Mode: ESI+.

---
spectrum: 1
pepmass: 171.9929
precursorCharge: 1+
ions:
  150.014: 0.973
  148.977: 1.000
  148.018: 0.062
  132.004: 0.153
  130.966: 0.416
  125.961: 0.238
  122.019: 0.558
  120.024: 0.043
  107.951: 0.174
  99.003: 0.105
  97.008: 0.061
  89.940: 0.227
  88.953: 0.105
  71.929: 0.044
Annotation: Reads as inorganic or metal-containing ion. Estimated probability 0.80. RT = 3.9 min

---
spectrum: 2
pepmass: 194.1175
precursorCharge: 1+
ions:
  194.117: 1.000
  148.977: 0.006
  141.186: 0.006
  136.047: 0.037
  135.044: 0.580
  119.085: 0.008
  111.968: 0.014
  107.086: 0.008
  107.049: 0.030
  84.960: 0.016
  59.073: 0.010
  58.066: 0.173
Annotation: [M]+ of C11H16NO2; best candidate, uncertain: (4-carboxyphenyl)methyl-trimethylazanium, C[N+](C)(C)Cc1ccc(C(=O)O)cc1. Estimated probability 0.58. RT = 3.6 min.
Chance of each structure for C11H16NO2 [M]+: (4-carboxyphenyl)methyl-trimethylazanium, C[N+](C)(C)Cc1ccc(C(=O)O)cc1: 58% | (3-carboxyphenyl)methyl-trimethylazanium, C[N+](C)(C)Cc1cccc(C(=O)O)c1: 6% | other: 36%
Peaks: 58.066 C3H8N+ | 107.049 C7H7O+ loss of C4H9NO | 135.044 C8H7O2+ loss of C3H9N | 194.117 C11H16NO2+ (precursor)

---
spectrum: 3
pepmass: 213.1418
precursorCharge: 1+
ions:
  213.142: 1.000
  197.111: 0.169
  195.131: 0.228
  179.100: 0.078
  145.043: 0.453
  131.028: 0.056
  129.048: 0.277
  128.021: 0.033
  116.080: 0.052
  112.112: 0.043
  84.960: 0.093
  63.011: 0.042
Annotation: Mass differences fit H2O to 195.131. No formula scored well. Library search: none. RT = 3.6 min

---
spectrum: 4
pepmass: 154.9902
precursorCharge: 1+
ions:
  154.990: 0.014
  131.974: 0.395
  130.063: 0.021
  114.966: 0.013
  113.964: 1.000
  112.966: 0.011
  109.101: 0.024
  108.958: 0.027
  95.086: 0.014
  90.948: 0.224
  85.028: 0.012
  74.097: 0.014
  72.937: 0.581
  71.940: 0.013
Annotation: Reads as inorganic or metal-containing ion. Estimated probability 0.80. RT = 3.9 min

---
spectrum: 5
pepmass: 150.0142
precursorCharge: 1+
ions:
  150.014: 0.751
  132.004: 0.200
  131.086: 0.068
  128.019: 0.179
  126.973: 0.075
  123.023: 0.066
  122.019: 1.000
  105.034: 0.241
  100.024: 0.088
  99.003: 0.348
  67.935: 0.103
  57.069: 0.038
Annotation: Reads as magnesium adduct ion (MgC4H7O3Na+). Estimated probability 0.51. RT = 3.7 min

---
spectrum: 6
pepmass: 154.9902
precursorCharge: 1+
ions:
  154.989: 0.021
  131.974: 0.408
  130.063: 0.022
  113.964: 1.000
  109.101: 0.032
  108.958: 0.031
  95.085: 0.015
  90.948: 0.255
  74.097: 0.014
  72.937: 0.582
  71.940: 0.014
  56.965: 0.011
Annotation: Reads as inorganic or metal-containing ion. Estimated probability 0.80. RT = 3.4 min

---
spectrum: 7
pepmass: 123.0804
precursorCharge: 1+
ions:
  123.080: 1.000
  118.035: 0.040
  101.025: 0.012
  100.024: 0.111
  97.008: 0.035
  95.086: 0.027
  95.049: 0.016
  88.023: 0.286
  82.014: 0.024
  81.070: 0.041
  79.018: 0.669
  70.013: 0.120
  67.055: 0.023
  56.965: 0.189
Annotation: Likely formula C8H10O ([M+H]+, ion C8H11O+). RT = 3.7 min

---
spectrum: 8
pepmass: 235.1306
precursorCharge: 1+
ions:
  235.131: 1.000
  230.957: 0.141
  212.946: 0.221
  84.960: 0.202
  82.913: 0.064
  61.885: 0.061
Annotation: Best ion formula, uncertain: C12H20NaO3+. Another ion of the same compound would help confirm this. RT = 3.9 min

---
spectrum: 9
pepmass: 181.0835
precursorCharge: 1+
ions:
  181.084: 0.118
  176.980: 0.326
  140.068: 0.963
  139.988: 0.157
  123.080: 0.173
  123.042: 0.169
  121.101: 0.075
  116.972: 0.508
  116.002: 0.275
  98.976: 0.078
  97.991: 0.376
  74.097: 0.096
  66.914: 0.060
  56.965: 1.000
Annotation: Best ion formula, uncertain: C8H14NaO3+. This spectrum alone may not be enough to confirm it. Some main peaks are unassigned, so the spectrum may be mixed. RT = 3.8 min

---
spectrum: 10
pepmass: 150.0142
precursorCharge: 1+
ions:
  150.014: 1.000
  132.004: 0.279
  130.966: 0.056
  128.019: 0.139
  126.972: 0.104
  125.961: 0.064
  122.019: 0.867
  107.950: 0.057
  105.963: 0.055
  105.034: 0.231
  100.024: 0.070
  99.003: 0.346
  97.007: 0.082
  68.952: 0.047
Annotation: Reads as magnesium adduct ion (MgC4H7O3Na+). Estimated probability 0.51. RT = 3.1 min

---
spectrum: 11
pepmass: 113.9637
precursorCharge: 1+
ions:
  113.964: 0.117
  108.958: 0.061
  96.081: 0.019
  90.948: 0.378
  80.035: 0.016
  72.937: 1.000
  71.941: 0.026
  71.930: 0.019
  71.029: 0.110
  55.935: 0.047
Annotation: Reads as iron adduct ion (FeC2H4NO+). Estimated probability 0.97. RT = 3.6 min

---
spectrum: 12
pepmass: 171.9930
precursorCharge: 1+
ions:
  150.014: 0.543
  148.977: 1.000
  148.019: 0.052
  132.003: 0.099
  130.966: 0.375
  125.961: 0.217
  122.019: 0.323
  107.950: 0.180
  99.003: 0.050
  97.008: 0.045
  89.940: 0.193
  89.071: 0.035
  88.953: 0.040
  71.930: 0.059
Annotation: Reads as inorganic or metal-containing ion. Estimated probability 0.80. RT = 3.1 min

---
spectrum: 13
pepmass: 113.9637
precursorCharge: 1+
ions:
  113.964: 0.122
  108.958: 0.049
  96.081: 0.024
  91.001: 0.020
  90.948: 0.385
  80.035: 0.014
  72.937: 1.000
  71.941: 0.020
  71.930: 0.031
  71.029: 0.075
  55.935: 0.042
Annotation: Reads as iron adduct ion (FeC2H4NO+). Estimated probability 0.97. RT = 3.1 min

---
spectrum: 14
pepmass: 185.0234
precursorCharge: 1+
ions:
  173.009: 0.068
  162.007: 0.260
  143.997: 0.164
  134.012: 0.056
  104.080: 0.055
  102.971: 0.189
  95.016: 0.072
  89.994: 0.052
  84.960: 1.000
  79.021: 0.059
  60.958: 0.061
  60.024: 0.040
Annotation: Reads as calcium adduct ion (CaC5H9N2O3+). Estimated probability 0.93. RT = 3.7 min

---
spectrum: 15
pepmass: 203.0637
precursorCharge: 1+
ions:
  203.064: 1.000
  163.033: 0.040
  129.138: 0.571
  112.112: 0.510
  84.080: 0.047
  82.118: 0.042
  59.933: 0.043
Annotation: No formula scored well. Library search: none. RT = 3.2 min

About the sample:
MS platform: Q Exactive
Study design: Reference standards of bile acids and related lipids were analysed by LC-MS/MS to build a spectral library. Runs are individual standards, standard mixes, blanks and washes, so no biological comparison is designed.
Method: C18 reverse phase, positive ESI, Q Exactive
Run type: blank
Project: ONR Primary Bile acids
Keywords: GNPS, Metabolomics, Bile acids
